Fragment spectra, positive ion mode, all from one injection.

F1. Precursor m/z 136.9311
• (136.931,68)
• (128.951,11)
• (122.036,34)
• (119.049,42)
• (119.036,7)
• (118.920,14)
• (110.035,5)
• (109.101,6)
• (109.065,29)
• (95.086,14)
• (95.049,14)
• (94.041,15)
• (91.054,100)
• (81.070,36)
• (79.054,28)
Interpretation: Precursor loses H2O to 118.920. RT 7.3 min.

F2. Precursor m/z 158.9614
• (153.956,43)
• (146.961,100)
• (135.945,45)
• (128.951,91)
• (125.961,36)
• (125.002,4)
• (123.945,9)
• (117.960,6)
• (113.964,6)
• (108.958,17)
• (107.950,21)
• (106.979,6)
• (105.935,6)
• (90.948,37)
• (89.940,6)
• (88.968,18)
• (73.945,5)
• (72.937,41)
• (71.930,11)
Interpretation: Likely inorganic or metal-containing ion. Estimated probability 0.80. RT 7.3 min.

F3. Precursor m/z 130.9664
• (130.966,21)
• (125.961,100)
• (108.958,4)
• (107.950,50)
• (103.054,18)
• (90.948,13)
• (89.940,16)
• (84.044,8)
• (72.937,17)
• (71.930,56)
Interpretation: Likely inorganic or metal-containing ion. Estimated probability 0.80. RT 7.3 min.

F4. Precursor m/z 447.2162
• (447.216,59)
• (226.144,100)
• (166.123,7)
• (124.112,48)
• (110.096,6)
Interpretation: Candidate ion formulas, none certain: C20H35N2O7S+, score 0.59. If right, neutral C20H34N2O7S, [M+H]+. If C20H35N2O7S+: fragment formulas: 226.144 C12H20NO3+, 166.123 C10H16NO+, 124.112 C8H14N+, 110.096 C7H12N+. RT 7.4 min.

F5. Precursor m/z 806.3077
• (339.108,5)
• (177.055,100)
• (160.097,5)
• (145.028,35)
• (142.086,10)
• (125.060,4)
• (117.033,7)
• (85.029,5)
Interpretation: Assigned ions: 177.055 C10H9O3+, 145.028 C9H5O2+, 142.086 C7H12NO2+. Ion formula probably C35H52NO20+. Estimated probability 0.77. RT 7.5 min.

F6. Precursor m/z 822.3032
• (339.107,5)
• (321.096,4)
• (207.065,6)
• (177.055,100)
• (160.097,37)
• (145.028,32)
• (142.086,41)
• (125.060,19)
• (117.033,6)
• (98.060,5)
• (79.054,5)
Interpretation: Fragments with one fitting formula: 160.097 C7H14NO3+, 142.086 C7H12NO2+, 125.060 C7H9O2+. RT 7.5 min.

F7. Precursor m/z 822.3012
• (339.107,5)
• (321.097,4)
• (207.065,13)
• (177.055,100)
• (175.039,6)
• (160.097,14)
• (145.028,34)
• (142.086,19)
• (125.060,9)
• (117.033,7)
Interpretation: Fragments with one fitting formula: 160.097 C7H14NO3+, 142.086 C7H12NO2+, 125.060 C7H9O2+. RT 7.6 min.

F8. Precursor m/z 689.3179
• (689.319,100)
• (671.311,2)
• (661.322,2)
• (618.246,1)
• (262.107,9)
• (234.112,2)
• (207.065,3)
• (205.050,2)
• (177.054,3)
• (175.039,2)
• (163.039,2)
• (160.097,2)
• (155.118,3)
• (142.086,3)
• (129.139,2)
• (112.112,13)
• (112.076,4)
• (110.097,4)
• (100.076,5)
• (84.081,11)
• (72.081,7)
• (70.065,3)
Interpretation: Precursor loses CO to 661.322. Fragments with one fitting formula: 112.112 C7H14N+, 110.097 C7H12N+, 100.076 C5H10NO+, 84.081 C5H10N+, 72.081 C4H10N+. Commonly read as 84.081 (lysine or pipecolate immonium), though other structures fit. Candidate ion formulas, none certain: C25H49N6O16+, score 0.14. RT 7.7 min.

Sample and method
Organism or sample type: Solanum lycopersicum
Acquired on: Q Exactive
Material: Roots
Extract: methanol-water (1:1)
Method: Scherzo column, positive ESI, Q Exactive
Study: Tomato Endophyte Positive Mode
Tags: Tomato, Endophyte
